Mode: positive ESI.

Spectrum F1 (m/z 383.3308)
77.9710 56
80.9478 125
81.0700 82 C6H9+
95.0854 126 C7H11+
109.1013 85 C8H13+
133.1012 90 C10H13+
145.1019 66 C11H13+
159.1178 87 C12H15+
255.2118 90 C19H27+ loss of C8H16O
371.7636 71
383.3311 999 precursor
Assignment: Ion formula C27H43O+; adduct and structure open. Estimated probability 0.99. Elutes at 5.9 min.
Ranked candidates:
  alfacalcidol, C=C1C(=CC=C2CCCC3(C)C2CCC3C(C)CCCC(C)C)CC(O)CC1O as [M+H-H2O]+ (30%)
  20,22-dihydroxycholesterol, CC(C)CCC(O)C(C)(O)C1CCC2C3CC=C4CC(O)CCC4(C)C3CCC21C as [M+H-2H2O]+ (14%)
  7alpha,25-dihydroxycholesterol, CC(CCCC(C)(C)O)C1CCC2C3C(O)C=C4CC(O)CCC4(C)C3CCC12C as [M+H-2H2O]+ (13%)
  CC(C)CCCC(C)C1CCC2C3C(C=O)=C4C=CCCC4(C)C3CCC12C as [M+H]+ (7%)
  not listed (36%)

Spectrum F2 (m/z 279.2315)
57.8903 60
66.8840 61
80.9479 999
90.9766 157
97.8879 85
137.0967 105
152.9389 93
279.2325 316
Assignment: Tentative composition C18H31O2+. This ion alone may not settle the call. Some main peaks are unassigned, so the spectrum may be mixed. Elutes at 6.2 min.

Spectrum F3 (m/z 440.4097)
62.0605 248 C2H8NO+
80.9477 136
103.8639 67
110.9103 67
131.0508 59
159.8339 63
235.9721 64
283.2637 468 C18H35O2+ loss of C9H19NO
340.3215 930 C21H42NO2+ loss of C6H12O
387.2506 77
440.4098 999 precursor
Assignment: Tentative composition C27H54NO3+. Estimated probability 0.72. Elutes at 7.0 min.
Ranked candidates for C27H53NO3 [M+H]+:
  CCCCCCCCCCCCCCCC(=O)OCCN1C(C)(C)CC(O)CC1(C)C (in silico) (15%)
  not listed (85%)

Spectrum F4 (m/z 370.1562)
72.0810 69 C4H10N+
109.0448 999 C7H6F+
110.0482 47
253.0767 754
254.0797 60
271.0875 901
272.0904 71
324.1503 480 C19H19FN3O+ loss of CH2O2
325.1529 58
Assignment: Tentatively CC(C)C(NC(=O)c1nn(Cc2ccc(F)cc2)c2ccccc12)C(=O)O (C20H20FN3O3, [M+H]+). Class: Benzopyrazoles. Estimated probability 0.66. Elutes at 5.5 min.
Ranked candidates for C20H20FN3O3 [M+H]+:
  CC(C)C(NC(=O)c1nn(Cc2ccc(F)cc2)c2ccccc12)C(=O)O (66%)
  not listed (34%)

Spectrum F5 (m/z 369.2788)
81.0700 70 C6H9+
109.1016 74 C8H13+
115.0751 69 C6H11O2+
119.0857 77 C9H11+
123.0417 66
131.0847 87 C10H11+
135.0801 83 C9H11O+
135.1168 89 C10H15+
145.1018 72 C11H13+
147.1170 114 C11H15+
159.1170 255 C12H15+
161.1325 190 C12H17+
173.1332 60 C13H17+ loss of C12H20O2
185.1331 57 C14H17+ loss of C11H20O2
196.8148 55
213.1642 86 C16H21+ loss of C9H16O2
221.1531 77 C14H21O2+ loss of C11H16
369.2794 999 precursor
Assignment: Tentatively COC(=O)CCC(C)C1CCC2C3CC(=O)C4CC(O)CCC4(C)C3CCC12C or a related isomer (C25H40O4, [M+H-2H2O]+). Estimated probability 0.56. Elutes at 5.6 min.
Ranked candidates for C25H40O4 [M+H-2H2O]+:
  COC(=O)CCC(C)C1CCC2C3CC(=O)C4CC(O)CCC4(C)C3CCC12C (9%)
  7b-Hydroxy-3-oxo-5b-cholan-24-oate, COC(=O)CCC(C)C1CCC2C3C(O)CC4CC(=O)CCC4(C)C3CCC12C (8%)
  C=C1C(O)C2C(CCC3(C)C(C(C)CCC(=O)O)CCC23)C2(C)CCC(O)CC12 (3%)
  COC(=O)CCC(C)C1CCC2C3CC=C4C(O)C(O)CCC4(C)C3CCC12C (3%)
  not listed (77%)

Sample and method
Instrument: Q Exactive
Method: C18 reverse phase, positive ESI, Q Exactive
Run type: standard
Study: ONR Primary Bile acids
